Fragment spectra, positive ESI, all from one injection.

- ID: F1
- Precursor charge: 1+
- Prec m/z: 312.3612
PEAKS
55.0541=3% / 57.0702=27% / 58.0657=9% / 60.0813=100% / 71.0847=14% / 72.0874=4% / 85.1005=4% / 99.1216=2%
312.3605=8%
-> Likely trimethyl(octadecyl)azanium, CCCCCCCCCCCCCCCCCC[N+](C)(C)C or a close isomer (C21H46N, [M]+). Likely class: Organonitrogen compounds. Confidence 0.77. Eluted at 3.3 min.
Peaks: 312.3605 = C21H46N+ (precursor) | 71.0847 = C5H11+ | 60.0813 = C3H10N+ | 58.0657 = C3H8N+ | 57.0702 = C4H9+
Candidates for C21H46N [M]+, with the chance of each: trimethyl(octadecyl)azanium, CCCCCCCCCCCCCCCCCC[N+](C)(C)C (0.77) | not listed (0.23)

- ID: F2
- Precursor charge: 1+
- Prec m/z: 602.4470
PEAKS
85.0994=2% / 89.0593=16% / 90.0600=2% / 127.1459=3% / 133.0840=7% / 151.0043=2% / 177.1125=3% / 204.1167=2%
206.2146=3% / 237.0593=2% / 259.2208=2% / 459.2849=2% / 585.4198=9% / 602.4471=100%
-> [M+NH4]+ of C29H60O11; best candidate, uncertain: CCCCCCCCCOCCOCCOCCOCCOCCOCCOCCOCCOCCOCCO. Likely class: Organooxygen compounds. Confidence 0.60. Eluted at 2.2 min.
Peaks: 602.4471 = C29H64NO11+ (precursor) | 585.4198 = C29H61O11+ (NH3 lost) | 237.0593 = C8H13O8+ | 177.1125 = C8H17O4+ | 133.0840 = C6H13O3+ | 89.0593 = C4H9O2+ | 85.0994 = C6H13+
Candidates for C29H60O11 [M+NH4]+, with the chance of each: CCCCCCCCCOCCOCCOCCOCCOCCOCCOCCOCCOCCOCCO (0.60) | not listed (0.40)

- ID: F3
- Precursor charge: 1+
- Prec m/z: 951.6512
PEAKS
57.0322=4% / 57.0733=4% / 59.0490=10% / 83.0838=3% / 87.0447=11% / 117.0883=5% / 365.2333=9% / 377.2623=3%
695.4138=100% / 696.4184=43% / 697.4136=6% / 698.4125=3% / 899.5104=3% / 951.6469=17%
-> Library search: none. Formula: undetermined. Low-mass fragments fit 87.0447 C4H7O2+, 59.0490 C3H7O+. Eluted at 3.5 min.

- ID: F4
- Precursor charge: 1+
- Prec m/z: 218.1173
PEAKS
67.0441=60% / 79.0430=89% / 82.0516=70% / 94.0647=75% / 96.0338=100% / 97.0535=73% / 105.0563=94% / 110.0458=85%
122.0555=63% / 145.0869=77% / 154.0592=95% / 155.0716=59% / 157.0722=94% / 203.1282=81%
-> Tentative composition C13H16NO2+. Some main peaks are unassigned, so the spectrum may be mixed. Eluted at 1.8 min.

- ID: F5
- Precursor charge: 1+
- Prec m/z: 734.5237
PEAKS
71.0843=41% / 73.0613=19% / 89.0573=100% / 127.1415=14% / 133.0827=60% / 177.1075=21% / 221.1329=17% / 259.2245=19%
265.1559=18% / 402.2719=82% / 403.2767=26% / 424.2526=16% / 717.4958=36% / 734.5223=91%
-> Tentative composition C35H76NO14+. This scan alone may not settle the call. Eluted at 2.2 min.

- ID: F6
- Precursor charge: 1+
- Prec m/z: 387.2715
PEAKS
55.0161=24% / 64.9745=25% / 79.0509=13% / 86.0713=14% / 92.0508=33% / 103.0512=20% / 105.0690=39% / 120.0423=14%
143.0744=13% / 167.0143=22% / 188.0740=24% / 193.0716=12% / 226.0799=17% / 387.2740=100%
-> The ion is C19H40NaO6+. Another ion of the same compound would help confirm this. Eluted at 2.2 min.

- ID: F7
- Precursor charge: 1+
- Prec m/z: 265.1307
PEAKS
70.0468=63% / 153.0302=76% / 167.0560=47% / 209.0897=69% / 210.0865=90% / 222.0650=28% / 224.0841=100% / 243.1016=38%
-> Tentative composition C15H18N2NaO+. Another ion of the same compound would help confirm this. Eluted at 1.8 min.

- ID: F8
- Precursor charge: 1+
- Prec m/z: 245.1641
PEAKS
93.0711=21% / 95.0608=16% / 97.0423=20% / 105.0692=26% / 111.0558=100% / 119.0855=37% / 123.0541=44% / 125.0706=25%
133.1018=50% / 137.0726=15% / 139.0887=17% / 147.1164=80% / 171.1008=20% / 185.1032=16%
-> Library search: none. Tentative formulas, best first: C15H21N2O+, score 0.68. Top candidate: [M+H]+ of C15H20N2O. If C15H21N2O+: fragments: 147.1164 C11H15+, 133.1018 C10H13+, 125.0706 C6H9N2O+, 123.0541 C6H7N2O+, 119.0855 C9H11+, 111.0558 C5H7N2O+, 105.0692 C8H9+, 95.0608 C5H7N2+, 93.0711 C7H9+. Eluted at 1.4 min.

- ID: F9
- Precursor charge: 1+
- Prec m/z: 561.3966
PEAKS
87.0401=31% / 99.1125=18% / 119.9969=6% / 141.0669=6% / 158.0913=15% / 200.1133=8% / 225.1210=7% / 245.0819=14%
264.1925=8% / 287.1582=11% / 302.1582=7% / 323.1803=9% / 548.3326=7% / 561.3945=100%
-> Tentative composition C28H58NaO9+. Another ion of the same compound would help confirm this. Eluted at 2.6 min.

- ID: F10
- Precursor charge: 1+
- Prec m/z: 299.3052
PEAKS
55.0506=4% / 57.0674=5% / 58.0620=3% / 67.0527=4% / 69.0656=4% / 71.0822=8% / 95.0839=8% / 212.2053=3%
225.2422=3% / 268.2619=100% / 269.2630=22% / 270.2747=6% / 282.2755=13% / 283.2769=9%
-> The ion is C18H39N2O+. This scan alone may not settle the call. Confidence 0.98. Eluted at 2.2 min.
Peaks: 282.2755 = C18H36NO+ (NH3 lost) | 268.2619 = C17H34NO+ (CH5N lost) | 95.0839 = C7H11+ | 67.0527 = C5H7+

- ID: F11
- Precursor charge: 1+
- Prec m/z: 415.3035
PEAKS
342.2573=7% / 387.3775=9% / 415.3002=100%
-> The ion is C21H44NaO6+. Another ion of the same compound would help confirm this. Eluted at 2.5 min.

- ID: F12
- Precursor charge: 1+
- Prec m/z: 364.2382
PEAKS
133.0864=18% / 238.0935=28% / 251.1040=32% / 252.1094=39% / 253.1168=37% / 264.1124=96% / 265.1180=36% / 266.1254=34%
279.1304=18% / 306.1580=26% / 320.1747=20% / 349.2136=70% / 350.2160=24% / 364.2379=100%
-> Tentative composition C23H30N3O+. This scan alone may not settle the call. Confidence 0.78. Eluted at 3.0 min.
Peaks: 364.2379 = C23H30N3O+ (precursor) | 320.1747 = C20H22N3O+ (C3H8 lost) | 306.1580 = C19H20N3O+ (C4H10 lost) | 266.1254 = C16H16N3O+ (C7H14 lost) | 264.1124 = C16H14N3O+

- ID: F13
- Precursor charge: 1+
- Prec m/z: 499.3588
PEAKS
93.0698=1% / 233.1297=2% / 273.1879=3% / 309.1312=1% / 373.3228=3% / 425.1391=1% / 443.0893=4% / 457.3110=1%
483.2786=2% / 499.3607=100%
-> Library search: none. Formula: undetermined. Mass differences fit C3H6 to 457.3110. Low-mass fragments fit 93.0698 C7H9+. Eluted at 2.9 min.

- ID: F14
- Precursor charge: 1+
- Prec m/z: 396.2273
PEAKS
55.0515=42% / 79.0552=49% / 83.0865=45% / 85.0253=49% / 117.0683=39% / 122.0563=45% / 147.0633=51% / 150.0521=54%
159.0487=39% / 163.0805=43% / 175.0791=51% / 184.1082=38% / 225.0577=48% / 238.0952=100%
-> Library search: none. Formula: undetermined. Low-mass fragments fit 83.0865 C6H11+, 79.0552 C6H7+. Eluted at 1.7 min.

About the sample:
Source: Antarctic bacteria
Mass spectrometer: Agilent QTOF
Treatment: sodium nitroprusside (SNP)
Medium: SCA
Project: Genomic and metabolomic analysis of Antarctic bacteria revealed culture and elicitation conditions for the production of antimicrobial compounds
